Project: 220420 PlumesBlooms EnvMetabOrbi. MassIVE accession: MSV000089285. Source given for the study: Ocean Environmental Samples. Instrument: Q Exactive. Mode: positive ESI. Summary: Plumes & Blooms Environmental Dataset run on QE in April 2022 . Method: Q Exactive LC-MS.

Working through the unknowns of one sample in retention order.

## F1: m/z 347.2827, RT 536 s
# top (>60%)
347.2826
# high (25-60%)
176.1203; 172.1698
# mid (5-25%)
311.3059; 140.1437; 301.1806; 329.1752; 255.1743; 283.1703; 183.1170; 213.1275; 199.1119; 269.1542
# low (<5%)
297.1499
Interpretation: Neutral losses: HCl to 311.3059. By mass alone: 172.1698 C10H22NO+, 140.1437 C9H18N+.

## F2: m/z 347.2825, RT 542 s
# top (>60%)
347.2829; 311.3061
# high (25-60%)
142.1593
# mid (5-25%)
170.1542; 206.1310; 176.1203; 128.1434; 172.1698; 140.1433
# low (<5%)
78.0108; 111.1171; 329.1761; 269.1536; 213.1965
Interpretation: Neutral losses: HCl to 311.3061. By mass alone: 172.1698 C10H22NO+, 170.1542 C10H20NO+, 142.1593 C9H20N+, 140.1433 C9H18N+, 128.1434 C8H18N+, 111.1171 C8H15+.

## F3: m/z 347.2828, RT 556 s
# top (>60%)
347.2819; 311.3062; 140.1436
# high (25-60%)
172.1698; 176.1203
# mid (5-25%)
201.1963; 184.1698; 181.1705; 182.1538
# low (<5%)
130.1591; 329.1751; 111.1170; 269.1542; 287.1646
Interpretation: Neutral losses: HCl to 311.3062. By mass alone: 172.1698 C10H22NO+, 140.1436 C9H18N+, 130.1591 C8H20N+.

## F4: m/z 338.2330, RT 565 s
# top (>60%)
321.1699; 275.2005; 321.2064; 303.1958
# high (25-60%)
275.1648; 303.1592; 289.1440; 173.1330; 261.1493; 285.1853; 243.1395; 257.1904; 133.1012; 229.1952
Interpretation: Likely formula C19H28O4 ([M+NH4]+, ion C19H32NO4+). Estimated probability 0.96.
Peaks:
- 321.2064 C19H29O4+ (NH3 lost)
- 303.1958 C19H27O3+ (H2O + NH3 lost)
- 285.1853 C19H25O2+ (2 H2O + NH3 lost)
- 275.2005 C18H27O2+ (CH5NO2 lost)
- 275.1648 C17H23O3+ (C2H9NO lost)
- 261.1493 C16H21O3+ (C3H11NO lost)
- 257.1904 C18H25O+ (CH7NO3 lost)
- 229.1952 C17H25+
- 173.1330 C13H17+
- 133.1012 C10H13+

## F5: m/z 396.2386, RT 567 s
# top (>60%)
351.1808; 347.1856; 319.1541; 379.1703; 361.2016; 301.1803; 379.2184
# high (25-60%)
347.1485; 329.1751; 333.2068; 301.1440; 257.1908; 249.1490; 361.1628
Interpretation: Likely formula C21H30O6 ([M+NH4]+, ion C21H34NO6+). Estimated probability 0.90.
Peaks:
- 361.2016 C21H29O5+ (H2O + NH3 lost)
- 351.1808 C19H27O6+ (C2H7N lost)
- 347.1856 C20H27O5+ (CH7NO lost)
- 333.2068 C20H29O4+ (CH5NO2 lost)
- 329.1751 C20H25O4+ (CH9NO2 lost)
- 319.1541 C18H23O5+ (C3H11NO lost)
- 301.1803 C19H25O3+ (C2H9NO3 lost)
- 301.1440 C18H21O4+ (C3H13NO2 lost)
- 257.1908 C18H25O+
- 249.1490 C15H21O3+

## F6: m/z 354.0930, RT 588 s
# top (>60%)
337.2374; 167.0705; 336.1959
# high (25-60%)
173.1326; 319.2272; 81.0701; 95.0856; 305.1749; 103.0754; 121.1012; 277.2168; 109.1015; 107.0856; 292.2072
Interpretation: By mass alone: 167.0705 C9H11O3+, 121.1012 C9H13+, 109.1015 C8H13+, 107.0856 C8H11+, 103.0754 C5H11O2+, 95.0856 C7H11+, 81.0701 C6H9+.

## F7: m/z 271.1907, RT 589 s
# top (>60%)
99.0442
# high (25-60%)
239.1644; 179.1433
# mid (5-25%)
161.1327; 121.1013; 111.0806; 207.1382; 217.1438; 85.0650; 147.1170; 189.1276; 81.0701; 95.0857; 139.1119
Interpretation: Likely formula C15H26O4 ([M+H]+, ion C15H27O4+). Estimated probability 0.88.
Peaks:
- 239.1644 C14H23O3+ (CH4O lost)
- 217.1438 C11H21O4+ (C4H6 lost)
- 207.1382 C13H19O2+ (C2H8O2 lost)
- 189.1276 C13H17O+ (C2H10O3 lost)
- 179.1433 C12H19O+ (C3H8O3 lost)
- 161.1327 C12H17+
- 147.1170 C11H15+
- 139.1119 C9H15O+
- 121.1013 C9H13+
- 111.0806 C7H11O+
- 99.0442 C5H7O2+
- 95.0857 C7H11+
- 85.0650 C5H9O+
- 81.0701 C6H9+

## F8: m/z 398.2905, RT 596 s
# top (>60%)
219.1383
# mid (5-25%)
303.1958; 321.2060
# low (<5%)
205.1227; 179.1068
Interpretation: Best ion formula, uncertain: C22H40NO5+. This scan alone may not settle the call. Some main peaks are unassigned, so the spectrum may be mixed.

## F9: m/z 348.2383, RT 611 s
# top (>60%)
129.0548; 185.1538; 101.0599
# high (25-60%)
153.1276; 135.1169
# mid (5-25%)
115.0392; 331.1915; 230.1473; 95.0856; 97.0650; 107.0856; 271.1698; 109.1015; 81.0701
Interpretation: [M+NH4]+ of C17H30O6; a weak lead is 6-(5-hexoxy-5-oxopentanoyl)oxyhexanoic acid, CCCCCCOC(=O)CCCC(=O)OCCCCCC(=O)O or something close to it. Class: Fatty Acyls. Estimated probability 0.52.
Peaks:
- 185.1538 C11H21O2+
- 153.1276 C10H17O+
- 135.1169 C10H15+
- 129.0548 C6H9O3+
- 115.0392 C5H7O3+
- 109.1015 C8H13+
- 107.0856 C8H11+
- 101.0599 C5H9O2+
- 97.0650 C6H9O+
- 95.0856 C7H11+
- 81.0701 C6H9+

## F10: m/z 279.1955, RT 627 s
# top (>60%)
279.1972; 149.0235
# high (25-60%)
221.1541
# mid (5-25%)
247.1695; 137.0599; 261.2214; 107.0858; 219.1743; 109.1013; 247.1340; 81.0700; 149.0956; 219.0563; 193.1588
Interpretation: Composition C17H27O3+; not identified further.

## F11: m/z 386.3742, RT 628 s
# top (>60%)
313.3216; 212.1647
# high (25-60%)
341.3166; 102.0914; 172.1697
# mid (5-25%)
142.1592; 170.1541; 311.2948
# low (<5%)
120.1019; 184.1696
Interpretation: Best ion formula, uncertain: C22H48N3O2+. This scan alone may not settle the call. Estimated probability 0.84.
Peaks:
- 341.3166 C20H41N2O2+ (C2H7N lost)
- 313.3216 C19H41N2O+ (C3H7NO lost)
- 311.2948 C20H39O2+ (C2H9N3 lost)
- 212.1647 C12H22NO2+
- 172.1697 C10H22NO+
- 170.1541 C10H20NO+
- 142.1592 C9H20N+
- 102.0914 C5H12NO+

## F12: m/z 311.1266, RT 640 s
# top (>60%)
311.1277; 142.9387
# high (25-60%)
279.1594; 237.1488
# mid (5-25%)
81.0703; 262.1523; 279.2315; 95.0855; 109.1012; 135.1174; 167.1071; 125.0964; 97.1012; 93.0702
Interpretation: By mass alone: 167.1071 C10H15O2+, 135.1174 C10H15+, 125.0964 C8H13O+, 109.1012 C8H13+, 97.1012 C7H13+, 95.0855 C7H11+, 93.0702 C7H9+, 81.0703 C6H9+.

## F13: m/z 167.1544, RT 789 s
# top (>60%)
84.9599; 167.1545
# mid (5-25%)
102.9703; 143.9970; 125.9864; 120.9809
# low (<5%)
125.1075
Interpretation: Best ion formula, uncertain: C10H19N2+. The call may need more than this one scan. Some main peaks are unassigned, so the spectrum may be mixed.

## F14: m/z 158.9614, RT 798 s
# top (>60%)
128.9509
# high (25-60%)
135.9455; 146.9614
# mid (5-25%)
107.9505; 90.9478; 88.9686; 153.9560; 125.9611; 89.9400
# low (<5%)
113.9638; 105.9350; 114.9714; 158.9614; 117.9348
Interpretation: Likely inorganic or metal-containing ion. Estimated probability 0.80.

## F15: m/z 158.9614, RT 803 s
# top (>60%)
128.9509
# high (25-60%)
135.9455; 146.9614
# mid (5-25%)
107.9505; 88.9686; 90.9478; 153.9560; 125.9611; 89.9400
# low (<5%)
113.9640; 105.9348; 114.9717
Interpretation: Likely inorganic or metal-containing ion. Estimated probability 0.80.
